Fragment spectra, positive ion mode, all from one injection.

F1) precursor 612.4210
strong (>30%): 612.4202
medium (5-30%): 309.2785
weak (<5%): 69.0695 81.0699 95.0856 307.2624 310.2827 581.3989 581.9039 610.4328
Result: By mass alone: 95.0856 C7H11+, 81.0699 C6H9+, 69.0695 C5H9+. Observed at 1472 s.

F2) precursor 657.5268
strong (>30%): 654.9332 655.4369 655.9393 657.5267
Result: Likely inorganic or metal-containing ion. Observed at 1374 s.

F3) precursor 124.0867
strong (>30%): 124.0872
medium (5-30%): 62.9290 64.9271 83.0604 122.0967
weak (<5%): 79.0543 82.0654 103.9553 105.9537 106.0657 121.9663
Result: Ion formula probably C6H10N3+. This spectrum alone may not be enough to confirm it. Observed at 1441 s.

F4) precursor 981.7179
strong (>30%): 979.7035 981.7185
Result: Likely siloxane background ion. A better scan would help confirm this. Observed at 1423 s.

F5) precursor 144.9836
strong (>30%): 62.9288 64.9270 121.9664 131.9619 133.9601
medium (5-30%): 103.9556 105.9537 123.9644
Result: Likely inorganic or metal-containing ion. Observed at 1496 s.

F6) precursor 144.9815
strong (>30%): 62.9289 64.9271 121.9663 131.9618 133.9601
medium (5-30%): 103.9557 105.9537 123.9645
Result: Likely inorganic or metal-containing ion. Observed at 1497 s.

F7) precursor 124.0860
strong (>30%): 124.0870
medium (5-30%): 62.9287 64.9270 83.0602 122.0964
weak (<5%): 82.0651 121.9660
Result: By mass alone: 83.0602 C4H7N2+, 82.0651 C5H8N+. Observed at 1394 s.

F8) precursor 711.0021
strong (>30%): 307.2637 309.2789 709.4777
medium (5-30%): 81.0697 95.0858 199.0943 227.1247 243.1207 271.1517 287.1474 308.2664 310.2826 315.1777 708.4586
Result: By mass alone: 95.0858 C7H11+, 81.0697 C6H9+. Observed at 1501 s.

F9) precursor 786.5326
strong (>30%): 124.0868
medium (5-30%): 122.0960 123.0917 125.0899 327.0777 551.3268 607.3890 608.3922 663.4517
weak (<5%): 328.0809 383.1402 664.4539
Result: By mass alone: 123.0917 C7H11N2+, 122.0960 C8H12N+. Observed at 1432 s.

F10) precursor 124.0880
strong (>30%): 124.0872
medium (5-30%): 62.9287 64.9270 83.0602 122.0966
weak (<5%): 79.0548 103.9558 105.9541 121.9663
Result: Ion formula probably C6H10N3+. Observed at 1392 s.

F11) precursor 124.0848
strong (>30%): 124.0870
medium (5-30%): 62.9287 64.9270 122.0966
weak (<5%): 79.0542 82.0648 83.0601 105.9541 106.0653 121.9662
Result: By mass alone: 83.0601 C4H7N2+, 82.0648 C5H8N+. Observed at 1490 s.

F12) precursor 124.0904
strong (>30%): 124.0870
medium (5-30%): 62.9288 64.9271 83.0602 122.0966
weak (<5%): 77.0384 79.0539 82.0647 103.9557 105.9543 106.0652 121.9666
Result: No annotation. Observed at 1499 s.

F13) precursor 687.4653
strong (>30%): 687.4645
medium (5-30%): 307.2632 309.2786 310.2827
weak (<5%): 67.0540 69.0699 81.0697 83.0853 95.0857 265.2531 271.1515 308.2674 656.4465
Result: By mass alone: 95.0857 C7H11+, 83.0853 C6H11+, 81.0697 C6H9+, 69.0699 C5H9+, 67.0540 C5H7+. Observed at 1493 s.

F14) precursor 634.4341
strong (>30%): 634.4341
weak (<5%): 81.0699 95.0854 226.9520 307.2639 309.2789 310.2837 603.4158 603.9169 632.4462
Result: By mass alone: 95.0854 C7H11+, 81.0699 C6H9+. Observed at 1477 s.

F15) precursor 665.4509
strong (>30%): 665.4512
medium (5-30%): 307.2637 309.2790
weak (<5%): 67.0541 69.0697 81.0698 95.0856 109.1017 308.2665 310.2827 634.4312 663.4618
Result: By mass alone: 109.1017 C8H13+, 95.0856 C7H11+, 81.0698 C6H9+, 69.0697 C5H9+, 67.0541 C5H7+. Observed at 1485 s.

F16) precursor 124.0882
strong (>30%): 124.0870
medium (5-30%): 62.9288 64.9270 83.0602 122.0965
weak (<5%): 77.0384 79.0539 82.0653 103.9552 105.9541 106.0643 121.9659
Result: By mass alone: 83.0602 C4H7N2+, 82.0653 C5H8N+, 79.0539 C6H7+, 77.0384 C6H5+. Observed at 1443 s.

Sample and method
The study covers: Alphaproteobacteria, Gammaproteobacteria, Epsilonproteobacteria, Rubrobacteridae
MS platform: maXis
Extract: acetone extract of biomass
Material: bacterial cells
Method: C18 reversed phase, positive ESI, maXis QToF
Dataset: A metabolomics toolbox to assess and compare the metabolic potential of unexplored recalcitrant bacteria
